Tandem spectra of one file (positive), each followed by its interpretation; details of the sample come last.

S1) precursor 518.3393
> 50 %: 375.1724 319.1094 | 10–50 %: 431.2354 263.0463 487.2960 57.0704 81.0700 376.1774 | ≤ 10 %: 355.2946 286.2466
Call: By mass alone: 81.0700 C6H9+, 57.0704 C4H9+. Eluted at 7.8 min.

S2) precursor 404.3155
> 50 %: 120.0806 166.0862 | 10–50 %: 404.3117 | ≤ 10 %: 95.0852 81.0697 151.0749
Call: [M+H]+ of C25H41NO3; probably Phe-C16:0, CCCCCCCCCCCCCCCC(=O)NC(Cc1ccccc1)C(=O)O or a near isomer. Confidence 0.82. Eluted at 8.2 min.
Ranked candidates for C25H41NO3 [M+H]+: 0.82 Phe-C16:0, CCCCCCCCCCCCCCCC(=O)NC(Cc1ccccc1)C(=O)O | 0.18 not listed
Annotated peaks: 81.0697 C6H9+ | 95.0852 C7H11+ | 120.0806 C8H10N+ | 151.0749 C9H11O2+ | 166.0862 C9H12NO2+ | 404.3117 precursor

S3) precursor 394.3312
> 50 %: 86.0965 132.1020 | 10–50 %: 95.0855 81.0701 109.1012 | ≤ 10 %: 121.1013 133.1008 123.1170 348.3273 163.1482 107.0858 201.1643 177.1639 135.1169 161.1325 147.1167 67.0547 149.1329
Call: A weak lead: FA 18:2 amide of leucine, C24H43NO3, [M+H]+. Confidence 0.60. Eluted at 7.9 min.
Annotated peaks: 67.0547 C5H7+ | 81.0701 C6H9+ | 86.0965 C5H12N+ | 95.0855 C7H11+ | 107.0858 C8H11+ | 109.1012 C8H13+ | 121.1013 C9H13+ | 123.1170 C9H15+ | 132.1020 C6H14NO2+ | 133.1008 C10H13+ | 135.1169 C10H15+ | 147.1167 C11H15+ | 149.1329 C11H17+ | 161.1325 C12H17+ | 163.1482 C12H19+ | 177.1639 C13H21+ | 201.1643 C15H21+ (loss of C9H23NO3) | 348.3273 C23H42NO+ (loss of CH2O2)

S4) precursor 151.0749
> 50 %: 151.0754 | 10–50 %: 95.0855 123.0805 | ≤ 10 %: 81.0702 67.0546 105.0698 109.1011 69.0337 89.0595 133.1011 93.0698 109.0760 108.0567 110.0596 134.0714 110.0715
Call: C9H11O2+; most likely C9H10O2 as [M+H]+. No structure assigned. Confidence 0.71. Eluted at 7.3 min.
Ranked candidates for C9H10O2 [M+H]+: 0.12 2-Ethyl-4-(2-furanyl)-2-propenal, CCC(C=O)=Cc1ccco1 | 0.06 2-methyl-3-(3-methylfuran-2-yl)prop-2-enal, CC(C=O)=Cc1occc1C | 0.82 not listed
Annotated peaks: 67.0546 C5H7+ (loss of C4H4O2) | 69.0337 C4H5O+ (loss of C5H6O) | 81.0702 C6H9+ (loss of C3H2O2) | 93.0698 C7H9+ (loss of C2H2O2) | 95.0855 C7H11+ (loss of C2O2) | 105.0698 C8H9+ (loss of CH2O2) | 123.0805 C8H11O+ (loss of CO) | 151.0754 precursor

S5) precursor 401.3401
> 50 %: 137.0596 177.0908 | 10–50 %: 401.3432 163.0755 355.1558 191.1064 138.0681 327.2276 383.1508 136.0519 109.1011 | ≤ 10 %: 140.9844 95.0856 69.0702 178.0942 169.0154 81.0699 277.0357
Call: By mass alone: 109.1011 C8H13+, 95.0856 C7H11+, 81.0699 C6H9+, 69.0702 C5H9+. Candidate ion formulas, none certain: C27H45O2+ (score 0.41, explains 64%). Eluted at 8.2 min.

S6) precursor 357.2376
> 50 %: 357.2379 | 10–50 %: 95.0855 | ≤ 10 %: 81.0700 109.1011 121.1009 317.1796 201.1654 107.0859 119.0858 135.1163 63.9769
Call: By mass alone: 135.1163 C10H15+, 121.1009 C9H13+, 119.0858 C9H11+, 109.1011 C8H13+, 107.0859 C8H11+, 95.0855 C7H11+, 81.0700 C6H9+. Candidate ion formulas, none certain: C18H33N2O5+ (score 0.46, explains 74%). Eluted at 7.5 min.

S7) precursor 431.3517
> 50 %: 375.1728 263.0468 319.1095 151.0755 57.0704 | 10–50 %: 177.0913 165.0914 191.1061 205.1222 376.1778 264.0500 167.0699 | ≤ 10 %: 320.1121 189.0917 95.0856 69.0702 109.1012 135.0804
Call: Composition C28H47O3+; not identified further. Much of the strong signal is not assigned to this ion. Eluted at 7.9 min.

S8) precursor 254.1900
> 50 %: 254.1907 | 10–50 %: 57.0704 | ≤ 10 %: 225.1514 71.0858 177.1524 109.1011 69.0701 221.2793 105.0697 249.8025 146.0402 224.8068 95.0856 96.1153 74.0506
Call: Ion formula probably C18H24N+. Confidence 0.75. Eluted at 7.7 min.
Annotated peaks: 57.0704 C4H9+ (loss of C14H15N) | 69.0701 C5H9+ (loss of C13H15N) | 71.0858 C5H11+ (loss of C13H13N) | 95.0856 C7H11+ (loss of C11H13N) | 105.0697 C8H9+ (loss of C10H15N) | 109.1011 C8H13+ (loss of C10H11N) | 225.1514 C16H19N+• | 254.1907 precursor

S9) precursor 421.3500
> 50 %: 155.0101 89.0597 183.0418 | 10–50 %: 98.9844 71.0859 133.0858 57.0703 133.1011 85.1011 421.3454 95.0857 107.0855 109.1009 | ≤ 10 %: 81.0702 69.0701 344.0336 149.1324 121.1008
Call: Ion formula probably C23H49O6+. Confidence 0.63. Eluted at 7.2 min.
Annotated peaks: 57.0703 C4H9+ | 69.0701 C5H9+ | 71.0859 C5H11+ | 81.0702 C6H9+ | 85.1011 C6H13+ | 95.0857 C7H11+ | 107.0855 C8H11+ | 109.1009 C8H13+ | 121.1008 C9H13+ | 133.1011 C10H13+ | 149.1324 C11H17+

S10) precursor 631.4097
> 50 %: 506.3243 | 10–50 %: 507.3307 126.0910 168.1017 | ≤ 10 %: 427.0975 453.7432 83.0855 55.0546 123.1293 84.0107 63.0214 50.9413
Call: By mass alone: 83.0855 C6H11+, 55.0546 C4H7+. Candidate ion formulas, none certain: C39H55N2O5+ (score 0.19, explains 54%). Eluted at 7.3 min.

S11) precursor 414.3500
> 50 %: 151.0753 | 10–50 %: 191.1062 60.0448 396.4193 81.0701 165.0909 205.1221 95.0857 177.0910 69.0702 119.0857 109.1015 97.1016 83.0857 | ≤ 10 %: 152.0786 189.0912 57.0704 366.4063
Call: By mass alone: 119.0857 C9H11+, 109.1015 C8H13+, 97.1016 C7H13+, 95.0857 C7H11+, 83.0857 C6H11+, 81.0701 C6H9+, 69.0702 C5H9+, 60.0448 C2H6NO+, 57.0704 C4H9+. Eluted at 7.7 min.

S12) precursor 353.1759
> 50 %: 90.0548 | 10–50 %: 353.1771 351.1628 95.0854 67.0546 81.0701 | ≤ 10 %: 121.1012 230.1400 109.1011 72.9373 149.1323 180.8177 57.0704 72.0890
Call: By mass alone: 149.1323 C11H17+, 121.1012 C9H13+, 109.1011 C8H13+, 95.0854 C7H11+, 90.0548 C3H8NO2+, 81.0701 C6H9+, 67.0546 C5H7+, 57.0704 C4H9+. Eluted at 7.2 min.

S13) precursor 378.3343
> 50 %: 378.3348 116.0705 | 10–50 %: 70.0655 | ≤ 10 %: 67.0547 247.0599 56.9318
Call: Ion formula probably C22H45NNaO2+. This ion alone may not settle the call. Confidence 0.77. Eluted at 7.6 min.
Annotated peaks: 67.0547 C5H7+ | 70.0655 C4H8N+ | 116.0705 C5H10NO2+ | 378.3348 precursor

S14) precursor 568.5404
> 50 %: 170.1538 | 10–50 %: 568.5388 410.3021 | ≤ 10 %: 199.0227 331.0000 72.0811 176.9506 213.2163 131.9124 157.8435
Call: By mass alone: 170.1538 C10H20NO+, 72.0811 C4H10N+. Eluted at 8.2 min.

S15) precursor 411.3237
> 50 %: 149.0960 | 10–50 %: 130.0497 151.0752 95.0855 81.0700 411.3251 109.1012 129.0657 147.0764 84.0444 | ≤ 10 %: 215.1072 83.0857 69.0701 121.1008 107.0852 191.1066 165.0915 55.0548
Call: By mass alone: 165.0915 C10H13O2+, 149.0960 C10H13O+, 147.0764 C5H11N2O3+, 130.0497 C5H8NO3+, 129.0657 C5H9N2O2+, 121.1008 C9H13+, 109.1012 C8H13+, 107.0852 C8H11+, 95.0855 C7H11+, 84.0444 C4H6NO+, 83.0857 C6H11+, 81.0700 C6H9+, 69.0701 C5H9+, 55.0548 C4H7+. Eluted at 6.9 min.

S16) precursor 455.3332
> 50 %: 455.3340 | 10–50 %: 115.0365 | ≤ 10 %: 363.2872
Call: C24H48NaO6+; most likely C24H48O6 as [M+Na]+. No structure assigned. Confidence 1.00. Eluted at 7.0 min.
Annotated peaks: 115.0365 C3H8NaO3+ | 363.2872 C21H40NaO3+ (loss of C3H8O3) | 455.3340 precursor

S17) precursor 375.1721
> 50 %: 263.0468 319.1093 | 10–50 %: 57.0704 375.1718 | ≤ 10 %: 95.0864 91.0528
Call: Ion formula probably C21H28O4P+. Confidence 0.70. Eluted at 7.8 min.
Ranked candidates for C21H27O4P [M+H]+: 0.18 CC(C)(C)c1ccc2c(c1)Cc1cc(C(C)(C)C)ccc1OP(=O)(O)O2 | 0.03 CC(C)(C)c1cc(CP2(=O)Oc3ccccc3O2)cc(C(C)(C)C)c1O | 0.79 not listed
Annotated peaks: 57.0704 C4H9+ | 95.0864 C7H11+ | 263.0468 C13H12O4P+ (loss of C8H16) | 319.1093 C17H20O4P+ (loss of C4H8) | 375.1718 precursor

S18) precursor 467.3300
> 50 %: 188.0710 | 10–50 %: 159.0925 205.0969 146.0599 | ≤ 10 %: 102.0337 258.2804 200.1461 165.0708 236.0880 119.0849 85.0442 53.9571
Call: By mass alone: 119.0849 C9H11+, 102.0337 C7H4N+. Eluted at 7.7 min.

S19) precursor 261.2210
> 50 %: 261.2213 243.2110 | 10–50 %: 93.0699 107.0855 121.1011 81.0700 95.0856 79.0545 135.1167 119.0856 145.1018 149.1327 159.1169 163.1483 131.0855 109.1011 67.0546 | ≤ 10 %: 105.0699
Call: A weak lead: FA 18:3, C18H30O2, [M+H-H2O]+. Confidence 0.53. Eluted at 7.6 min.
Annotated peaks: 67.0546 C5H7+ (loss of C13H22O) | 79.0545 C6H7+ (loss of C12H22O) | 81.0700 C6H9+ (loss of C12H20O) | 93.0699 C7H9+ (loss of C11H20O) | 95.0856 C7H11+ (loss of C11H18O) | 105.0699 C8H9+ (loss of C10H20O) | 107.0855 C8H11+ (loss of C10H18O) | 109.1011 C8H13+ (loss of C10H16O) | 119.0856 C9H11+ (loss of C9H18O) | 121.1011 C9H13+ (loss of C9H16O) | 131.0855 C10H11+ (loss of C8H18O) | 135.1167 C10H15+ (loss of C8H14O) | 145.1018 C11H13+ (loss of C7H16O) | 149.1327 C11H17+ (loss of C7H12O) | 159.1169 C12H15+ (loss of C6H14O) | 163.1483 C12H19+ (loss of C6H10O) | 243.2110 C18H27+ (loss of H2O) | 261.2213 precursor

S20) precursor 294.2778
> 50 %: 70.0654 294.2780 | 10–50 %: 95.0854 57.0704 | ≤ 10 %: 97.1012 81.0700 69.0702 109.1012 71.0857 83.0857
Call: Ion formula probably C19H36NO+. Confidence 0.65. Eluted at 7.5 min.
Annotated peaks: 57.0704 C4H9+ | 69.0702 C5H9+ | 70.0654 C4H8N+ | 71.0857 C5H11+ | 81.0700 C6H9+ | 83.0857 C6H11+ | 95.0854 C7H11+ (loss of C12H25NO) | 97.1012 C7H13+ (loss of C12H23NO) | 109.1012 C8H13+ (loss of C11H23NO) | 294.2780 precursor

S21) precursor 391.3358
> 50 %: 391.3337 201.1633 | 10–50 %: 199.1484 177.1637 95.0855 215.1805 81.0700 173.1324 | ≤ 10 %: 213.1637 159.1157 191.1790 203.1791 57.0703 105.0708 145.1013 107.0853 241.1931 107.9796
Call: Ion formula probably C29H43+. This ion alone may not settle the call. Confidence 0.86. Eluted at 8.1 min.
Annotated peaks: 57.0703 C4H9+ | 81.0700 C6H9+ | 95.0855 C7H11+ | 105.0708 C8H9+ | 107.0853 C8H11+ | 145.1013 C11H13+ | 173.1324 C13H17+ | 177.1637 C13H21+ | 191.1790 C14H23+ | 199.1484 C15H19+ (loss of C14H24) | 201.1633 C15H21+ (loss of C14H22) | 203.1791 C15H23+ (loss of C14H20) | 213.1637 C16H21+ (loss of C13H22) | 391.3337 precursor

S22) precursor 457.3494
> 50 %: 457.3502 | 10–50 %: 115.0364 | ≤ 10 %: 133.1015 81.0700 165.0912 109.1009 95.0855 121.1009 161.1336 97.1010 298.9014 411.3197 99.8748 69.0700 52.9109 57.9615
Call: C24H50NaO6+; most likely C24H50O6 as [M+Na]+. No structure assigned. This ion alone may not settle the call. Confidence 0.86. Eluted at 7.6 min.
Annotated peaks: 69.0700 C5H9+ | 81.0700 C6H9+ | 95.0855 C7H11+ | 97.1010 C7H13+ | 109.1009 C8H13+ | 115.0364 C3H8NaO3+ | 121.1009 C9H13+ | 133.1015 C10H13+ | 165.0912 C10H13O2+ | 457.3502 precursor

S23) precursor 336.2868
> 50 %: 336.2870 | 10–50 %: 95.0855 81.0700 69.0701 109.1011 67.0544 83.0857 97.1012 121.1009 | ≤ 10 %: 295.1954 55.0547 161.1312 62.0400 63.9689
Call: C19H39NNaO2+; most likely C19H39NO2 as [M+Na]+. No structure assigned. This ion alone may not settle the call. Confidence 0.80. Eluted at 7.3 min.
Annotated peaks: 55.0547 C4H7+ | 67.0544 C5H7+ | 69.0701 C5H9+ | 81.0700 C6H9+ | 83.0857 C6H11+ | 95.0855 C7H11+ | 97.1012 C7H13+ | 109.1011 C8H13+ | 121.1009 C9H13+ | 336.2870 precursor

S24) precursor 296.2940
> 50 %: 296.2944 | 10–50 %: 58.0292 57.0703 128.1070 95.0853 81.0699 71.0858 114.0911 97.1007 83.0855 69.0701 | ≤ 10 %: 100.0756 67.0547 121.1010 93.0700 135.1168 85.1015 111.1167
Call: A weak lead: FA 18:1 amide of methylamine, C19H37NO, [M+H]+. Confidence 0.54. Eluted at 8.0 min.
Annotated peaks: 57.0703 C4H9+ | 58.0292 C2H4NO+ | 67.0547 C5H7+ | 69.0701 C5H9+ | 71.0858 C5H11+ | 81.0699 C6H9+ | 83.0855 C6H11+ | 85.1015 C6H13+ | 93.0700 C7H9+ | 95.0853 C7H11+ | 97.1007 C7H13+ (loss of C12H25NO) | 100.0756 C5H10NO+ (loss of C14H28) | 111.1167 C8H15+ (loss of C11H23NO) | 114.0911 C6H12NO+ (loss of C13H26) | 121.1010 C9H13+ (loss of C10H25NO) | 128.1070 C7H14NO+ (loss of C12H24) | 135.1168 C10H15+ (loss of C9H23NO) | 296.2944 precursor

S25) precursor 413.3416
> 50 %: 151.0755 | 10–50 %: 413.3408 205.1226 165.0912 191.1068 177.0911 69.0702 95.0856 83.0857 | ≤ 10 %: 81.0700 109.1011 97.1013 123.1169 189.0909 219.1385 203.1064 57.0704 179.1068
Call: Tentatively CC(C)=CCCC(C)CCCC(C)=CCCC1(C)CCc2cc(O)c(C)c(C)c2O1 or a related isomer (C28H44O2, [M+H]+). Confidence 0.52. Eluted at 7.7 min.
Ranked candidates for C28H44O2 [M+H]+: 0.20 CC(C)=CCCC(C)CCCC(C)=CCCC1(C)CCc2cc(O)c(C)c(C)c2O1 | 0.20 CC(=CCCC1(C)CCc2c(C)c(O)cc(C)c2O1)CCC=C(C)CCCC(C)C | 0.03 C=CC(C(C)CCC=C(C)CCCC(C)C)C1(C)CCc2c(C)c(O)cc(C)c2O1 | 0.57 not listed
Annotated peaks: 57.0704 C4H9+ | 69.0702 C5H9+ | 81.0700 C6H9+ | 83.0857 C6H11+ | 95.0856 C7H11+ | 97.1013 C7H13+ | 109.1011 C8H13+ | 123.1169 C9H15+ | 151.0755 C9H11O2+ | 165.0912 C10H13O2+ | 177.0911 C11H13O2+ | 179.1068 C11H15O2+ | 189.0909 C12H13O2+ | 191.1068 C12H15O2+ | 203.1064 C13H15O2+ | 205.1226 C13H17O2+ | 219.1385 C14H19O2+ (loss of C14H26) | 413.3408 precursor

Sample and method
Sample origin: Homo sapiens
Instrument: Q Exactive
Treatment: sleep restriction/sleep loss
Material: stool
Method: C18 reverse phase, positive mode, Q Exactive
Time: visit 2
Extract: ethanol-water (9:1)
Data set: ONR Primary - Stool
